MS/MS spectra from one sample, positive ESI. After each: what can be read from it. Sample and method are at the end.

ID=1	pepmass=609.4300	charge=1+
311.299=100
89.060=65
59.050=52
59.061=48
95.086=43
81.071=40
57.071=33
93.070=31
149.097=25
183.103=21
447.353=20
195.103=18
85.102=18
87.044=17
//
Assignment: Small ions: 95.086 C7H11+, 93.070 C7H9+, 89.060 C4H9O2+, 87.044 C4H7O2+, 85.102 C6H13+, 81.071 C6H9+, 59.061 C2H7N2+, 59.050 C3H7O+, 57.071 C4H9+. Retention 5.9 min.

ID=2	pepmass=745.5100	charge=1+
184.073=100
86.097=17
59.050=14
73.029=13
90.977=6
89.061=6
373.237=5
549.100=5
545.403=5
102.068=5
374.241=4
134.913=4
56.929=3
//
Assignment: Small ions: 89.061 C4H9O2+, 86.097 C5H12N+, 73.029 C3H5O2+, 59.050 C3H7O+. Retention 6.3 min.

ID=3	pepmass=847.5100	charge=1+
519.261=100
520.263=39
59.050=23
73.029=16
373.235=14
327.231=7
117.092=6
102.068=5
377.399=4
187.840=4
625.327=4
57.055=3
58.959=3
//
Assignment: Small ions: 117.092 C6H13O2+, 73.029 C3H5O2+, 59.050 C3H7O+. Retention 6.4 min.

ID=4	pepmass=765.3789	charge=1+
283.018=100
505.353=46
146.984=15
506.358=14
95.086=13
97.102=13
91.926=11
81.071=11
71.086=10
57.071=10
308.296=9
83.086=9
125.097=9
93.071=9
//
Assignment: Small ions: 97.102 C7H13+, 95.086 C7H11+, 93.071 C7H9+, 83.086 C6H11+, 81.071 C6H9+, 71.086 C5H11+, 57.071 C4H9+. Retention 7.7 min.

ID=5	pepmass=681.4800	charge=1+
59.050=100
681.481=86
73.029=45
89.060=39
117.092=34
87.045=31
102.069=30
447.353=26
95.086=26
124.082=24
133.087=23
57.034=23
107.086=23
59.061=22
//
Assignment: Small ions: 117.092 C6H13O2+, 107.086 C8H11+, 95.086 C7H11+, 89.060 C4H9O2+, 87.045 C4H7O2+, 73.029 C3H5O2+, 59.061 C2H7N2+, 59.050 C3H7O+, 57.034 C3H5O+. Retention 5.9 min.

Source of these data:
Organism or sample type: Homo sapiens
MS platform: Q Exactive
Study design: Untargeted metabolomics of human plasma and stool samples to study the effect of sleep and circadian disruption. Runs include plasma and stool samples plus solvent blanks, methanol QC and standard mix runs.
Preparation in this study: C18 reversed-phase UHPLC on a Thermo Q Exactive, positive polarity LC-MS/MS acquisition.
Run details: method: C18 RP-UHPLC, positive mode, Q Exactive; material: feces
Data set: ONR HumanStudy
